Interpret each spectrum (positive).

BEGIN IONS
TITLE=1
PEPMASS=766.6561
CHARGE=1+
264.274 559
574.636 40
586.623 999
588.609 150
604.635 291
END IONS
The ion is C46H88NO7+. A better scan would help confirm this. Retention 23.5 min.

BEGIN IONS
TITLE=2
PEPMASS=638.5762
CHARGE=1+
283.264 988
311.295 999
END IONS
Best ion formula, uncertain: C39H76NO5+. Retention 23.5 min.
Peaks: 283.264 C18H35O2+; 311.295 C20H39O2+

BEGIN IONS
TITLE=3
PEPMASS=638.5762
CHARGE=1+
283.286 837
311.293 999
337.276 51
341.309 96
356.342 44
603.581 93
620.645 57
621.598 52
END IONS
Best ion formula, uncertain: C39H76NO5+. A better scan would help confirm this. Retention 23.5 min.

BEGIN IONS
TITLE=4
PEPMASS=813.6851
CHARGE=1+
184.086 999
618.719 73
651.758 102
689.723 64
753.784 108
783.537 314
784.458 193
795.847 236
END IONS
Probably SM 42:2;O2, C47H93N2O6P, as [M+H]+. A better scan would help confirm this. Retention 23.8 min.

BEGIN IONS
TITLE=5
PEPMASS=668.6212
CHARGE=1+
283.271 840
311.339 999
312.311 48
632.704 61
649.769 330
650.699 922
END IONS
Best ion formula, uncertain: C41H82NO5+. A better scan would help confirm this. Much of the strong signal is not assigned to this ion. Retention 23.8 min.

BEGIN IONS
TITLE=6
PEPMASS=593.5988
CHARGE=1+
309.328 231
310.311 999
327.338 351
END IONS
Likely CCCCCCCCCCCCCCCCCC(=O)NCCNC(=O)CCCCCCCCCCCCCCCCC or a close isomer (C38H76N2O2, [M+H]+). Likely class: Fatty Acyls. Retention 23.9 min.
Peaks: 309.328 C20H41N2+; 310.311 C20H40NO+; 327.338 C20H43N2O+
Ranked candidates for C38H76N2O2 [M+H]+: CCCCCCCCCCCCCCCCCC(=O)NCCNC(=O)CCCCCCCCCCCCCCCCC, p=0.75; none of these, p=0.25

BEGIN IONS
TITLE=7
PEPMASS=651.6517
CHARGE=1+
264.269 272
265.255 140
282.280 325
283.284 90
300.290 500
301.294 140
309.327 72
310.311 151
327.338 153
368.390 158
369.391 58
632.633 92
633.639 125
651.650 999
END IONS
Reads as inorganic or metal-containing ion. A better scan would help confirm this. Retention 23.9 min.

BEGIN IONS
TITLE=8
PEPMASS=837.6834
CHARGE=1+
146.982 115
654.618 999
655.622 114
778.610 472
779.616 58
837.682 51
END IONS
Probably SM 42:1;O2, C47H95N2O6P, as [M+Na]+. Retention 24.1 min.
Peaks: 146.982 C2H5NaO4P+; 778.610 C44H86NNaO6P+ (C3H9N lost); 837.682 precursor

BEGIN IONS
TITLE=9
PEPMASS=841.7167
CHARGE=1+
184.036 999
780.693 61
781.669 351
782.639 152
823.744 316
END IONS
The ion is C49H98N2O6P+. A better scan would help confirm this. Retention 24.1 min.

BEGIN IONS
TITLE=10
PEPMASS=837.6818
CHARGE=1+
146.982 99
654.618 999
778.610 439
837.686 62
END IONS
Probably SM 42:1;O2, C47H95N2O6P, as [M+Na]+. Retention 24.3 min.
Peaks: 146.982 C2H5NaO4P+; 778.610 C44H86NNaO6P+ (C3H9N lost); 837.686 precursor

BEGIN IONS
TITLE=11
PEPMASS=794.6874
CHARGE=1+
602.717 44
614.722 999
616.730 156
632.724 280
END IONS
The ion is C48H92NO7+. A better scan would help confirm this. Much of the strong signal is not assigned to this ion. Retention 24.4 min.

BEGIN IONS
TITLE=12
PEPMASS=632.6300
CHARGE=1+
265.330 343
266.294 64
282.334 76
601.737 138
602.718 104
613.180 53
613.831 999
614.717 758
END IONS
Reads as inorganic or metal-containing ion. Retention 24.4 min.

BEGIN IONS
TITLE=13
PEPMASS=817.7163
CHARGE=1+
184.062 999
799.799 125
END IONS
Probably SM 42:0;O2, C47H97N2O6P, as [M+H]+. A better scan would help confirm this. Retention 24.5 min.

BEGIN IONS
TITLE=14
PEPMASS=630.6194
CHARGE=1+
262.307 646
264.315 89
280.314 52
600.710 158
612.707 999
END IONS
The ion is C42H80NO2+. A better scan would help confirm this. Much of the strong signal is not assigned to this ion. Retention 24.6 min.

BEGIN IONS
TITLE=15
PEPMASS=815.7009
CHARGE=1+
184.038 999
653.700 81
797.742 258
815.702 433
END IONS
Probably SM 42:1;O2, C47H95N2O6P, as [M+H]+. A better scan would help confirm this. Retention 24.6 min.
Peaks: 184.038 C4H11NO5P+; 815.702 precursor

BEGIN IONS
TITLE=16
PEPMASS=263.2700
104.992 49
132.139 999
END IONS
Best ion formula, uncertain: C14H35N2O2+. Retention 24.8 min.
Peaks: 132.139 C7H18NO+

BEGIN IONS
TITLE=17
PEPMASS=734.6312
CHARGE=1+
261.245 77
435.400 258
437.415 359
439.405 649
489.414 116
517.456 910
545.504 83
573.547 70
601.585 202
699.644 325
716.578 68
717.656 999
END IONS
Best ion formula, uncertain: C45H84NO6+. A better scan would help confirm this. Much of the strong signal is not assigned to this ion. Retention 24.8 min.

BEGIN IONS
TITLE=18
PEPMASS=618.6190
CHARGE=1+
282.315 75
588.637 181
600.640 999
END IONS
Reads as inorganic or metal-containing ion. Retention 24.9 min.

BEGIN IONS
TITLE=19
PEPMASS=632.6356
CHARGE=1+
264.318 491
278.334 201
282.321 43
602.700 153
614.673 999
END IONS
The ion is C42H82NO2+. A better scan would help confirm this. Much of the strong signal is not assigned to this ion. Retention 25.2 min.

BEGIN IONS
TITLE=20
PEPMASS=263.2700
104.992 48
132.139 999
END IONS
Best ion formula, uncertain: C14H35N2O2+. Retention 25.2 min.
Peaks: 132.139 C7H18NO+

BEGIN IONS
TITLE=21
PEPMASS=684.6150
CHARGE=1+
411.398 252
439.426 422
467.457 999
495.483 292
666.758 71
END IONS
The ion is C41H82NO6+. A better scan would help confirm this. Retention 25.2 min.

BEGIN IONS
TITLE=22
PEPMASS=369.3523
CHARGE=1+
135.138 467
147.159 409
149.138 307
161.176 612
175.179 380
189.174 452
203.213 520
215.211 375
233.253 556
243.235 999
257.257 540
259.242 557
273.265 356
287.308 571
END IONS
The ion is C27H45+. A better scan would help confirm this. Much of the strong signal is not assigned to this ion. Retention 25.2 min.

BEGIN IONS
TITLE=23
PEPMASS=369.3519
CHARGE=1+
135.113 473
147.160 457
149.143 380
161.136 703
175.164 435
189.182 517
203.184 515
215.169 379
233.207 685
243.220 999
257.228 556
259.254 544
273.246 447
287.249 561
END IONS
The ion is C27H45+. A better scan would help confirm this. Much of the strong signal is not assigned to this ion. Retention 25.3 min.

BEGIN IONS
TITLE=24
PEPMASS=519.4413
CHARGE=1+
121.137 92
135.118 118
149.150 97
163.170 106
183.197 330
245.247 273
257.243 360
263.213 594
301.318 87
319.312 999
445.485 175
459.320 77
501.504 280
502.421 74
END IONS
Best ion formula, uncertain: C33H59O4+. A better scan would help confirm this. Retention 25.4 min.

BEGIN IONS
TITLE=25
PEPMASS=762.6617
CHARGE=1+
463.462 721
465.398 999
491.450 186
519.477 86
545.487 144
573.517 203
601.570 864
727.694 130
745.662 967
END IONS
The ion is C47H88NO6+. Retention 25.4 min.

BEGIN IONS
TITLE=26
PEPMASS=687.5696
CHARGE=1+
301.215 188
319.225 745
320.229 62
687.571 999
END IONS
C45H76NaO3+; most likely C45H76O3 as [M+Na]+. No structure assigned. Likely class: Steroids and steroid derivatives. Retention 25.4 min.
Peaks: 301.215 C18H30NaO2+; 319.225 C18H32NaO3+; 687.571 precursor

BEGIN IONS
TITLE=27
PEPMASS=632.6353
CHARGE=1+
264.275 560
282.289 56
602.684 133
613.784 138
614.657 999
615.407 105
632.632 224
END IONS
Best ion formula, uncertain: C42H82NO2+. A better scan would help confirm this. Much of the strong signal is not assigned to this ion. Retention 25.5 min.

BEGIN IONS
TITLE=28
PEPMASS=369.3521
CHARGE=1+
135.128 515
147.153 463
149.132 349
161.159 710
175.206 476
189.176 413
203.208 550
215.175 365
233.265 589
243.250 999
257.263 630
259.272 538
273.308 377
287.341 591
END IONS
Best ion formula, uncertain: C27H45+. A better scan would help confirm this. Much of the strong signal is not assigned to this ion. Retention 25.5 min.

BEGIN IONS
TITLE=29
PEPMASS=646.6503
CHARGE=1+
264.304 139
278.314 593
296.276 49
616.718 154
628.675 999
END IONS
Best ion formula, uncertain: C43H84NO2+. A better scan would help confirm this. Much of the strong signal is not assigned to this ion. Retention 25.5 min.

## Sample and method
Species: Homo sapiens
Mass spectrometer: LTQ Velos ETD
Run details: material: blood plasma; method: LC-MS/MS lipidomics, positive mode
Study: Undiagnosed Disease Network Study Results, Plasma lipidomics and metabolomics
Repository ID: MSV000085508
